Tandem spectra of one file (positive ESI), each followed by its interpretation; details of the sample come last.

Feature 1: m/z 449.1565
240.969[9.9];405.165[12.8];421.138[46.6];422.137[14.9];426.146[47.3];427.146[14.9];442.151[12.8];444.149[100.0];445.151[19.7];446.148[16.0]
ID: Precursor loses CO2 to 405.165. No formula scored well. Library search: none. It comes off at 5.2 min.

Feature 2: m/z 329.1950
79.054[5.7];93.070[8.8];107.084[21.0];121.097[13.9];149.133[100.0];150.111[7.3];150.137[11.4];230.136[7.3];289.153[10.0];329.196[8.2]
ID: C17H29O6+; most likely C17H28O6 as [M+H]+. No structure assigned. This scan alone may not settle the call. It comes off at 5.2 min.
Fragment ions: 79.054 = C6H7+; 93.070 = C7H9+; 149.133 = C11H17+; 329.196 = precursor

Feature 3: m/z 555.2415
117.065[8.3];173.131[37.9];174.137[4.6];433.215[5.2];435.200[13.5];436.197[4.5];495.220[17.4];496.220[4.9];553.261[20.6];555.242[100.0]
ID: Best ion formula, uncertain: C25H40NaO12+. This ion alone may not settle the call. It comes off at 5.1 min.
Fragment ions: 173.131 = C13H17+; 495.220 = C23H36NaO10+ loss of C2H4O2; 555.242 = precursor

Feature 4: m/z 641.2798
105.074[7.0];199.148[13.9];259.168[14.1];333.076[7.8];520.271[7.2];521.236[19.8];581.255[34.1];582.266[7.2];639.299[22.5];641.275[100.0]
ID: Precursor loses C2H4O2 to 581.255. No formula scored well. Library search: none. It comes off at 5.3 min.

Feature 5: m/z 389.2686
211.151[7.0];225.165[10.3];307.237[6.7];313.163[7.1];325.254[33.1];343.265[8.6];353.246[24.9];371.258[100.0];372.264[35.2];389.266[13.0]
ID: Tentatively 3,12-Diketocholanic acid, CC(CCC(=O)O)C1CCC2C3CCC4CC(=O)CCC4(C)C3CC(=O)C12C or a related isomer (C24H36O4, [M+H]+). Likely class: Steroids and steroid derivatives. It comes off at 5.1 min.
Chance of each structure for C24H36O4 [M+H]+: 3,12-Diketocholanic acid, CC(CCC(=O)O)C1CCC2C3CCC4CC(=O)CCC4(C)C3CC(=O)C12C (32%); 7,12-Dioxo-5beta-cholan-24-oic acid, CC(CCC(=O)O)C1CCC2C3C(=O)CC4CCCCC4(C)C3CC(=O)C12C (5%); not listed (63%)
Fragment ions: 225.165 = C17H21+; 325.254 = C23H33O+ loss of CH2O2 + H2O; 353.246 = C24H33O2+ loss of 2 H2O; 371.258 = C24H35O3+ loss of H2O; 389.266 = precursor

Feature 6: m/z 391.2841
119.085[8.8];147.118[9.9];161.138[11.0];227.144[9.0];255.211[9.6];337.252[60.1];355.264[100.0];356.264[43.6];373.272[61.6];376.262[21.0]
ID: C24H39O4+; most likely C24H38O4 as [M+H]+. No structure assigned. Likely class: Steroids and steroid derivatives. It comes off at 5.0 min.
Chance of each structure for C24H38O4 [M+H]+: 3a,7k-chenodeoxy-cholic-acid, CC(CCC(=O)O)C1CCC2C3C(=O)CC4CC(O)CCC4(C)C3CCC12C (7%); 3beta-Hydroxy-11-oxo-5beta-cholan-24-oic Acid, CC(CCC(=O)O)C1CCC2C3CCC4CC(O)CCC4(C)C3C(=O)CC12C (3%); not listed (90%)
Fragment ions: 119.085 = C9H11+; 255.211 = C19H27+; 337.252 = C24H33O+ loss of 3 H2O; 355.264 = C24H35O2+ loss of 2 H2O; 373.272 = C24H37O3+ loss of H2O; 376.262 = C23H36O4+•

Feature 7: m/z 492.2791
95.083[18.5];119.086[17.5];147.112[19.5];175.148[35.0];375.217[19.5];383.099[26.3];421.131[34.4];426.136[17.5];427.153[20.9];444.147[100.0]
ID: Best ion formula, uncertain: C23H42NO10+. This scan alone may not settle the call. Much of the strong signal is not assigned to this ion. It comes off at 5.3 min.

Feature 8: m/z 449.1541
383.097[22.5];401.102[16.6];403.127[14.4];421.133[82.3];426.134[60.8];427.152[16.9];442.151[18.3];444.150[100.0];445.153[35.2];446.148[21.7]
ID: Ion formula C19H31KNaO8+; adduct and structure open. This ion alone may not settle the call. Much of the strong signal is not assigned to this ion. It comes off at 5.2 min.

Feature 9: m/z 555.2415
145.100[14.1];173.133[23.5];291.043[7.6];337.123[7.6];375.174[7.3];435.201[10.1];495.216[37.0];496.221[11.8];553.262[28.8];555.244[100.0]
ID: Best ion formula, uncertain: C25H40NaO12+. It comes off at 5.1 min.

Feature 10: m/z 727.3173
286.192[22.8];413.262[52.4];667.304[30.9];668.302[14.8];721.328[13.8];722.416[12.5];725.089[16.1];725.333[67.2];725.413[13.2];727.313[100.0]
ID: Best ion formula, uncertain: C33H52NaO16+. This ion alone may not settle the call. It comes off at 5.4 min.

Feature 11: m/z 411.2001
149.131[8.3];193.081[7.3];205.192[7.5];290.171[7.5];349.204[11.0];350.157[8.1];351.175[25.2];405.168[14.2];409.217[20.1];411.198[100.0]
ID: Best ion formula, uncertain: C19H32NaO8+. This scan alone may not settle the call. It comes off at 5.1 min.

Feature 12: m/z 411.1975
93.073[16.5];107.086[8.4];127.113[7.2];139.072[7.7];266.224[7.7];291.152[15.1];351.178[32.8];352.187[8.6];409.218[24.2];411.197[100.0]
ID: Best ion formula, uncertain: C19H32NaO8+. This scan alone may not settle the call. It comes off at 5.1 min.

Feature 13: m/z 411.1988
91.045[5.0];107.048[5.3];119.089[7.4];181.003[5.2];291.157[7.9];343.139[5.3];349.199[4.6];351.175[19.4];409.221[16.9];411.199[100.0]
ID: Best ion formula, uncertain: C19H32NaO8+. It comes off at 5.1 min.

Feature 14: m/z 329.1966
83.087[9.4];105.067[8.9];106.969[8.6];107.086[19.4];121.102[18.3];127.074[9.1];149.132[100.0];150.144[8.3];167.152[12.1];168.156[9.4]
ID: C17H29O6+; most likely C17H28O6 as [M+H]+. No structure assigned. Likely class: Carboxylic acids and derivatives. This scan alone may not settle the call. It comes off at 5.2 min.
Fragment ions: 107.086 = C8H11+; 121.102 = C9H13+; 149.132 = C11H17+

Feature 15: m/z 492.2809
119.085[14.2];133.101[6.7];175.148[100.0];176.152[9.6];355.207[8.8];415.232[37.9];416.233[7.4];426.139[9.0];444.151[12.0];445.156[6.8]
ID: C23H42NO10+; most likely C23H38O10 as [M+NH4]+. No structure assigned. This scan alone may not settle the call. It comes off at 5.4 min.
Fragment ions: 119.085 = C9H11+; 133.101 = C10H13+; 175.148 = C13H19+; 415.232 = C21H35O8+ loss of C2H7NO2

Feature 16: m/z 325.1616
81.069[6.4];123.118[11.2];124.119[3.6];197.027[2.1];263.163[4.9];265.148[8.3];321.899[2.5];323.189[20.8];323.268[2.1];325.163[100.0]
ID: Best ion formula, uncertain: C15H26NaO6+. This scan alone may not settle the call. It comes off at 5.0 min.

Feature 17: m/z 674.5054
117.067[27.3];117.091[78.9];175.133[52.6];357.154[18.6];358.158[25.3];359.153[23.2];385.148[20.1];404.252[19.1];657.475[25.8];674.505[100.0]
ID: Ion formula C33H72NO12+; adduct and structure open. This scan alone may not settle the call. It comes off at 5.3 min.

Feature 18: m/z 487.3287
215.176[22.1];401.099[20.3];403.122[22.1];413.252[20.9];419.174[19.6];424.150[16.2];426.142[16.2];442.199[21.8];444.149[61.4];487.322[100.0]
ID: No formula scored well. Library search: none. It comes off at 5.3 min.

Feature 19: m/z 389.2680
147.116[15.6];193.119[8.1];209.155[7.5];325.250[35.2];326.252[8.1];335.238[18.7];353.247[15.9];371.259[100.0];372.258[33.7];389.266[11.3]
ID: Tentatively 3,12-Diketocholanic acid, CC(CCC(=O)O)C1CCC2C3CCC4CC(=O)CCC4(C)C3CC(=O)C12C or a related isomer (C24H36O4, [M+H]+). Likely class: Steroids and steroid derivatives. It comes off at 5.1 min.
Chance of each structure for C24H36O4 [M+H]+: 3,12-Diketocholanic acid, CC(CCC(=O)O)C1CCC2C3CCC4CC(=O)CCC4(C)C3CC(=O)C12C (32%); 7,12-Dioxo-5beta-cholan-24-oic acid, CC(CCC(=O)O)C1CCC2C3C(=O)CC4CCCCC4(C)C3CC(=O)C12C (5%); not listed (63%)
Fragment ions: 147.116 = C11H15+; 325.250 = C23H33O+ loss of CH2O2 + H2O; 335.238 = C24H31O+ loss of 3 H2O; 353.247 = C24H33O2+ loss of 2 H2O; 371.259 = C24H35O3+ loss of H2O; 389.266 = precursor

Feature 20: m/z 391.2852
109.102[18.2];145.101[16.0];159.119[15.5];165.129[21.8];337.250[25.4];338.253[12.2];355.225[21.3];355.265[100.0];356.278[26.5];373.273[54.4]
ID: Ion formula C24H39O4+; adduct and structure open. This scan alone may not settle the call. It comes off at 5.0 min.

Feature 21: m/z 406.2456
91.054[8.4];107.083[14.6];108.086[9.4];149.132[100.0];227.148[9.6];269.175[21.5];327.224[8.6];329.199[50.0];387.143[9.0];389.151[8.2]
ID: Best ion formula, uncertain: C19H36NO8+. This scan alone may not settle the call. It comes off at 5.3 min.
Fragment ions: 91.054 = C7H7+; 149.132 = C11H17+; 269.175 = C15H25O4+

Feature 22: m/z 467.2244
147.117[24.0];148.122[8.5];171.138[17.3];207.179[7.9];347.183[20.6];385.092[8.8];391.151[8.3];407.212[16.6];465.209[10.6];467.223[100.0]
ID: Best ion formula, uncertain: C22H36NaO9+. This scan alone may not settle the call. It comes off at 4.9 min.

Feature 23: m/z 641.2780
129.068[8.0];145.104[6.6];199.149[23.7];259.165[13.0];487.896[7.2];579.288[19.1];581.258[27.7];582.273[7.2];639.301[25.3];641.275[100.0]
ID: Precursor loses C2H4O2 to 581.258. No formula scored well. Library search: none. It comes off at 5.3 min.

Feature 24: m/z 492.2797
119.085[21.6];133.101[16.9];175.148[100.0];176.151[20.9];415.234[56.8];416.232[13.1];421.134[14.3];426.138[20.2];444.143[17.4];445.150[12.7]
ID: C23H42NO10+; most likely C23H38O10 as [M+NH4]+. No structure assigned. This scan alone may not settle the call. It comes off at 5.4 min.
Fragment ions: 119.085 = C9H11+; 133.101 = C10H13+; 175.148 = C13H19+; 415.234 = C21H35O8+ loss of C2H7NO2

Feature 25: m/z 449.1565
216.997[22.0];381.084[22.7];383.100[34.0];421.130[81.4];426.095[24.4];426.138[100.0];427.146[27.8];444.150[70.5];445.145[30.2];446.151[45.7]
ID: No formula scored well. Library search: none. It comes off at 5.4 min.

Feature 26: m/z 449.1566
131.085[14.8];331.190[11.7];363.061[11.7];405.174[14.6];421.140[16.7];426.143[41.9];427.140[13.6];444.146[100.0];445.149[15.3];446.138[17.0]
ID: Fragments with one fitting formula: 131.085 C10H11+. No formula scored well. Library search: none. It comes off at 5.2 min.

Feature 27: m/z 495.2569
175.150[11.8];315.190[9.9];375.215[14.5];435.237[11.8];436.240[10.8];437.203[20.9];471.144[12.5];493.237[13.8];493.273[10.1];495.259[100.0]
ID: Best ion formula, uncertain: C24H40NaO9+. This scan alone may not settle the call. It comes off at 5.3 min.

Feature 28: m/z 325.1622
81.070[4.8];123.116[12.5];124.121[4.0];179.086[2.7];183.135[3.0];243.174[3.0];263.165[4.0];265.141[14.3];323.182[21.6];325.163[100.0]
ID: Best ion formula, uncertain: C15H26NaO6+. This scan alone may not settle the call. It comes off at 5.0 min.

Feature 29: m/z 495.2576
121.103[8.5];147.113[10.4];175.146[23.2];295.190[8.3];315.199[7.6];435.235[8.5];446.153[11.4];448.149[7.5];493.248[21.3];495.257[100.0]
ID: Precursor loses C2H4O2 to 435.235. No formula scored well. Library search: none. It comes off at 5.4 min.

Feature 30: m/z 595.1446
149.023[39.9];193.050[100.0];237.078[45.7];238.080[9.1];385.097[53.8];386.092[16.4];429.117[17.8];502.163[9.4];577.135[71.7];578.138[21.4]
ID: Tentatively O=C(O)c1ccc(C(=O)OCCOC(=O)c2ccc(C(=O)OCCOC(=O)c3ccc(C(=O)OCCO)cc3)cc2)cc1 (C30H26O13, [M+H]+). It comes off at 5.0 min.
Chance of each structure for C30H26O13 [M+H]+: O=C(O)c1ccc(C(=O)OCCOC(=O)c2ccc(C(=O)OCCOC(=O)c3ccc(C(=O)OCCO)cc3)cc2)cc1 (57%); not listed (43%)
Fragment ions: 149.023 = C8H5O3+; 193.050 = C10H9O4+; 386.092 = C27H14O3+•; 429.117 = C22H21O9+; 577.135 = C30H25O12+ loss of H2O

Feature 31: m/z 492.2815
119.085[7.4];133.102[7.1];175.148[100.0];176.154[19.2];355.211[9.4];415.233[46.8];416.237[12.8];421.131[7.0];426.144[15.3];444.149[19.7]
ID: C23H42NO10+; most likely C23H38O10 as [M+NH4]+. No structure assigned. This scan alone may not settle the call. It comes off at 5.5 min.
Fragment ions: 119.085 = C9H11+; 133.102 = C10H13+; 175.148 = C13H19+; 355.211 = C19H31O6+; 415.233 = C21H35O8+ loss of C2H7NO2

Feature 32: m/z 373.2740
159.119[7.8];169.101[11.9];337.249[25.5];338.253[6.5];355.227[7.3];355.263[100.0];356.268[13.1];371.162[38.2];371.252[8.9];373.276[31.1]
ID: C24H37O3+; most likely C24H36O3 as [M+H]+. No structure assigned. It comes off at 5.4 min.
Fragment ions: 169.101 = C13H13+; 355.263 = C24H35O2+ loss of H2O; 373.276 = precursor

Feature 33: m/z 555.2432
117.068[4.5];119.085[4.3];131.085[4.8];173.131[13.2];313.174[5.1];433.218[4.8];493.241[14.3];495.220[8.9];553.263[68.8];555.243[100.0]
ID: Best ion formula, uncertain: C25H40NaO12+. This ion alone may not settle the call. It comes off at 5.1 min.

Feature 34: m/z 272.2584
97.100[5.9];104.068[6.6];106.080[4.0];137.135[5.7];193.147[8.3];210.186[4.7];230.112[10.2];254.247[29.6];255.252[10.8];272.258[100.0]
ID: C16H34NO2+; most likely C16H33NO2 as [M+H]+. No structure assigned. It comes off at 5.0 min.

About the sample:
Source: Homo sapiens
Acquired on: maXis
Study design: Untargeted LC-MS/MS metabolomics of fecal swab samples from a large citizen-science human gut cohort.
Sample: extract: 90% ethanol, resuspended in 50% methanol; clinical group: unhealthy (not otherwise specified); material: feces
Title: AmericanGut3K dataset
Tags: Fecal
